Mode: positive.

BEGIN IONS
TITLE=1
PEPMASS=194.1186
77.0362 4
97.9903 7
105.0684 6 C8H9+ (loss of C3H7NO2)
107.0478 60 C7H7O+ (loss of C4H9NO)
122.0826 7
133.0972 4
135.0425 100 C8H7O2+ (loss of C3H9N)
136.0460 5
154.9422 4
188.9202 8
END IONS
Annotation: Best ion formula, uncertain: C11H16NO2+. This scan alone may not settle the call. Confidence 0.84. It comes off at 5.0 min.
Structure candidates for C11H16NO2 [M]+, most likely first: (4-carboxyphenyl)methyl-trimethylazanium, C[N+](C)(C)Cc1ccc(C(=O)O)cc1 (19%); none of these (81%)

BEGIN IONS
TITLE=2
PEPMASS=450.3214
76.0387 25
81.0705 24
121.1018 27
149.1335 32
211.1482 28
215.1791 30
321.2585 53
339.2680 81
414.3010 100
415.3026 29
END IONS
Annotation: The ion is C26H44NO5+. It comes off at 5.1 min.

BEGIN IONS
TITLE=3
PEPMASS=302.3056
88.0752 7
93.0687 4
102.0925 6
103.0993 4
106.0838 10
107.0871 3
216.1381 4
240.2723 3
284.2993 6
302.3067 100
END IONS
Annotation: By mass alone: 93.0687 C7H9+, 88.0752 C4H10NO+. No formula scored well. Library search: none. It comes off at 5.1 min.

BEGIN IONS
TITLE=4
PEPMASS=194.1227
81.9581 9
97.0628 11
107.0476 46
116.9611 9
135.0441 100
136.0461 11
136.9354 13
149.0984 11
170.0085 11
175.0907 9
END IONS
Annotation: No formula scored well. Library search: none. It comes off at 5.3 min.

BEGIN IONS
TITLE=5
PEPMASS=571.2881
182.9501 11
188.8698 9
257.0796 9 C15H13O4+
261.0429 9
322.8913 14
354.9053 11
393.2092 9 C18H33O9+
437.1916 100 C26H29O6+
438.1994 34 C26H30O6+•
472.8415 12
END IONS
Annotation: Best ion formula, uncertain: C32H43O9+. This scan alone may not settle the call. Confidence 0.70. It comes off at 5.5 min.

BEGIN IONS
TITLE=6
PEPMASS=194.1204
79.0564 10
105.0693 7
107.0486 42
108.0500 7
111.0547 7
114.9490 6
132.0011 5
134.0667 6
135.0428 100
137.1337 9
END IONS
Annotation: No formula scored well. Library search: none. It comes off at 5.6 min.

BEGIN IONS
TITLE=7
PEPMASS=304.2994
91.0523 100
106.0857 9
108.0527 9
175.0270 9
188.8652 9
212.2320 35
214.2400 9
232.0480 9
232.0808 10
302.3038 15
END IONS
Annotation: Best ion formula, uncertain: C21H38N+. Much of the strong signal is not assigned to this ion. It comes off at 5.6 min.

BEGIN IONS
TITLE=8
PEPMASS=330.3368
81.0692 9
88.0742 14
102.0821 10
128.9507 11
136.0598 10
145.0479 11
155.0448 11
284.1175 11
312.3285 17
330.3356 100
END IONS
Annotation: Best ion formula, uncertain: C20H44NO2+. It comes off at 5.7 min.

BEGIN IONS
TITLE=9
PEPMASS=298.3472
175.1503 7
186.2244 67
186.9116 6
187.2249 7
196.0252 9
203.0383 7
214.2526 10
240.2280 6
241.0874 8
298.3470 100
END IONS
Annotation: The ion is C20H44N+. This scan alone may not settle the call. It comes off at 5.8 min.

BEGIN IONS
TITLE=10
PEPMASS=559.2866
90.9805 14
128.9489 15
162.9419 11 C3O6P+
166.9739 12 C3H4O6P+
191.9391 11
299.2560 100 C18H35O3+
322.8608 9
437.2673 20
438.1936 12
499.2450 9
END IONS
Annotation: Tentatively the lipid LPI 15:0 (C24H47O12P, [M+H]+). Confidence 0.59. It comes off at 6.1 min.

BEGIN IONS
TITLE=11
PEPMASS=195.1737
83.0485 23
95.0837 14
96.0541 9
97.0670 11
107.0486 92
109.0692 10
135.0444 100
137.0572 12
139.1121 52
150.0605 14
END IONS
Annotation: The ion is C13H23O+. This scan alone may not settle the call. It comes off at 6.2 min.

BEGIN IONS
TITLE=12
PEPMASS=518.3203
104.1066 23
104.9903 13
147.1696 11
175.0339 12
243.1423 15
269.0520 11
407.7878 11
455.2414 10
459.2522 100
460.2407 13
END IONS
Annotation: The ion is C24H50NNaO7P+. It comes off at 6.2 min.

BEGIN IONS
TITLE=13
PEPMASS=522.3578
95.0842 10 C7H11+
104.1055 10
124.9976 15
132.9897 9
137.9753 9
184.0753 100 C12H10NO+
288.9254 9
296.9084 8
446.2898 14
476.2054 8
END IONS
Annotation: Best ion formula, uncertain: C26H53NO7P+. Class: Glycerophospholipids. Confidence 0.52. It comes off at 6.3 min.

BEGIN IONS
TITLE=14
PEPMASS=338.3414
83.0858 100 C6H11+
95.0844 45 C7H11+
97.1003 69 C7H13+
100.0752 42 C5H10NO+
109.0994 49
111.1161 35 C8H15+
114.0900 47 C6H12NO+
128.1063 33 C7H14NO+
135.1165 58 C10H15+
149.1320 34 C11H17+
END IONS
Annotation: Tentatively the lipid FA 22:1 amide (C22H43NO, [M+H]+). Confidence 0.52. It comes off at 6.4 min.

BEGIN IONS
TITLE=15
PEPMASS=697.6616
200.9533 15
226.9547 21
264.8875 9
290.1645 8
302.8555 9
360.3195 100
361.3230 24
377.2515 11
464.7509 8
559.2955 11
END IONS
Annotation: Best ion formula, uncertain: C44H86N2NaO2+. This scan alone may not settle the call. Much of the strong signal is not assigned to this ion. It comes off at 6.4 min.

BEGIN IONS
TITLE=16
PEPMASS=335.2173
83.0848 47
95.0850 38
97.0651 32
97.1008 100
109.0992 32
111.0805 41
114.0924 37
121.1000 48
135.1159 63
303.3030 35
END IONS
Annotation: By mass alone: 135.1159 C10H15+, 121.1000 C9H13+, 111.0805 C7H11O+, 97.1008 C7H13+, 97.0651 C6H9O+, 95.0850 C7H11+, 83.0848 C6H11+. Candidate ion formulas, none certain: C15H31N2O6+ (score 0.10, explains 73%). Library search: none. It comes off at 6.4 min.

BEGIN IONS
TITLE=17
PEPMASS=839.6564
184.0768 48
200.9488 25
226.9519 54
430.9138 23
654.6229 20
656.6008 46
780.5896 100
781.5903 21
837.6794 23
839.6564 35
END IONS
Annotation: Best ion formula, uncertain: C46H93N2NaO7P+. This scan alone may not settle the call. It comes off at 6.5 min.

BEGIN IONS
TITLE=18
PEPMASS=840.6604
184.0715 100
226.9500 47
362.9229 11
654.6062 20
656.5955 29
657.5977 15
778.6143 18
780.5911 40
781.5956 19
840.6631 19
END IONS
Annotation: Best ion formula, uncertain: C46H93N2NaO7P+. What was isolated is the M+1 isotope of that ion. Confidence 0.63. It comes off at 6.5 min.

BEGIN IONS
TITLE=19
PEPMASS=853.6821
184.0738 17 C12H10NO+
200.9540 15
204.0863 16
226.9540 23
310.9310 14
670.6089 97
671.6185 24
794.6039 100 C44H86NNaO7P+ (loss of C3H9N)
795.6043 41
853.6784 34 C47H95N2NaO7P+ precursor
END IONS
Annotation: Tentatively the lipid SM 42:1;O3 (C47H95N2O7P, [M+Na]+). This scan alone may not settle the call. Confidence 0.67. It comes off at 6.6 min.

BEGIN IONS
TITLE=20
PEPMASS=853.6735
86.0954 15 C5H12N+
184.0718 29
226.9481 12
378.9133 11
670.6096 44
671.6136 22
794.6025 100 C44H86NNaO7P+ (loss of C3H9N)
795.6053 42
796.6070 13
853.6755 29 C47H95N2NaO7P+ precursor
END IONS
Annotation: Likely the lipid SM 42:1;O3 (C47H95N2O7P, [M+Na]+). Confidence 0.76. It comes off at 6.6 min.

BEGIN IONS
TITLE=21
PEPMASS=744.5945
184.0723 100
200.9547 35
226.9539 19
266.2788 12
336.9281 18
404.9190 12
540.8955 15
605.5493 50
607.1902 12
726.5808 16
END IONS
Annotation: Mass differences fit H2O to 726.5808. No formula scored well. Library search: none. It comes off at 6.6 min.

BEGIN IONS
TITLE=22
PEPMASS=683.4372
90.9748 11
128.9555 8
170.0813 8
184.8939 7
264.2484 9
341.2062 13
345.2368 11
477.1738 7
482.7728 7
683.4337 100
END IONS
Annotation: By mass alone: 170.0813 C8H12NO3+. No formula scored well. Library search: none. It comes off at 6.6 min.

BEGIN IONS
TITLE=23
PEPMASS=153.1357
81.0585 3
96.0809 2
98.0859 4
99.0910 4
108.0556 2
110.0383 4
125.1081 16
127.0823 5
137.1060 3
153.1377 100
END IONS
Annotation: By mass alone: 137.1060 C8H13N2+. No formula scored well. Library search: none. It comes off at 6.7 min.

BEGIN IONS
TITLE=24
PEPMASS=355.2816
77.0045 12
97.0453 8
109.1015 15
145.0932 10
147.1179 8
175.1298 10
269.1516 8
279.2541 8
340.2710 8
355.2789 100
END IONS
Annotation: By mass alone: 109.1015 C8H13+. No formula scored well. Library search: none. It comes off at 6.7 min.

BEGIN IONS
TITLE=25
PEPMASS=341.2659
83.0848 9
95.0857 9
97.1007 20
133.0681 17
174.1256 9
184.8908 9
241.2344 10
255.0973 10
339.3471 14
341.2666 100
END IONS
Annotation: By mass alone: 97.1007 C7H13+, 95.0857 C7H11+, 83.0848 C6H11+. No formula scored well. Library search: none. It comes off at 6.7 min.

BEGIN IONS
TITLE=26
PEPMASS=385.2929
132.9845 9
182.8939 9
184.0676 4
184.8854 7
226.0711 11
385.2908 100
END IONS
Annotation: Reads as siloxane background ion. This scan alone may not settle the call. Confidence 0.89. It comes off at 6.7 min.

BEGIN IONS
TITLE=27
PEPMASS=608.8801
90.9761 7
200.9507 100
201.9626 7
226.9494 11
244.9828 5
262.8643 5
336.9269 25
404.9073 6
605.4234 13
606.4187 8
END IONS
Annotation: Reads as inorganic or metal-containing ion. This scan alone may not settle the call. Confidence 0.74. It comes off at 6.7 min.

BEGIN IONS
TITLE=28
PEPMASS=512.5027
90.9748 7
95.0851 7 C7H11+
228.2337 17
256.2632 100 C16H34NO+
257.2707 19
274.2727 15 C16H36NO2+
283.2609 97 C18H35O2+
284.2621 9
507.7180 6
512.5023 39 C32H66NO3+ precursor
END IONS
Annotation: The ion is C32H66NO3+. This scan alone may not settle the call. Confidence 0.94. It comes off at 6.7 min.

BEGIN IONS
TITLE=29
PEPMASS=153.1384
96.0795 14 C6H10N+ (loss of C3H7N)
97.0817 3
98.0794 4
109.0741 3
111.0892 2
125.1062 4 C7H13N2+ (loss of C2H4)
126.1166 3
153.1387 100 C9H17N2+ precursor
END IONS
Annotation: The ion is C9H17N2+. Class: Azepanes. This scan alone may not settle the call. Confidence 0.98. It comes off at 6.7 min.

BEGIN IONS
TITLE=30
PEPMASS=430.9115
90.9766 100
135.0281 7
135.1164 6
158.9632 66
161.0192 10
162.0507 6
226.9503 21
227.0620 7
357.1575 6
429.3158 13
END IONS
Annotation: Likely salt cluster ion: C6H6O12Na7+. Confidence 0.84. It comes off at 6.8 min.

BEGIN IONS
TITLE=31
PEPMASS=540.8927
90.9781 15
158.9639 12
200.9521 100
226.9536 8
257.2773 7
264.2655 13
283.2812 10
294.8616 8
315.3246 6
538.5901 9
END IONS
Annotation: Reads as inorganic or metal-containing ion. This scan alone may not settle the call. Confidence 0.61. It comes off at 6.8 min.

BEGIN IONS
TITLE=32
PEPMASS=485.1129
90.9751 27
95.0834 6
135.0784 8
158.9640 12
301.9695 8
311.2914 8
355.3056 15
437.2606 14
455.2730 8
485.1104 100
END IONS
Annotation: The ion is C23H21F3N2NaO3S+. This ion alone may not settle the call. It comes off at 6.8 min.

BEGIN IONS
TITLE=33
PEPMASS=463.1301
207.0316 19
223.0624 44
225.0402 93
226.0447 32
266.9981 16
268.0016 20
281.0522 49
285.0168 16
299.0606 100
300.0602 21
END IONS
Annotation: No formula scored well. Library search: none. It comes off at 6.8 min.

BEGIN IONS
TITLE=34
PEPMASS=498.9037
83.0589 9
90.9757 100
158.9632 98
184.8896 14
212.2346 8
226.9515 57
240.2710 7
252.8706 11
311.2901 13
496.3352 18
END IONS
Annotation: Reads as inorganic or metal-containing ion. Confidence 0.80. It comes off at 6.8 min.

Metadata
Sample origin: Cutibacterium acnes
MS platform: maXis
Material: bacterial culture
Time: 72 h anaerobic incubation
Medium: fecal culture medium with bile salts
Strain: Propionibacterium acnes HL110PA1
Method: polar C18 reverse phase, positive ESI, maXis Q-ToF
Extract: methanol
Data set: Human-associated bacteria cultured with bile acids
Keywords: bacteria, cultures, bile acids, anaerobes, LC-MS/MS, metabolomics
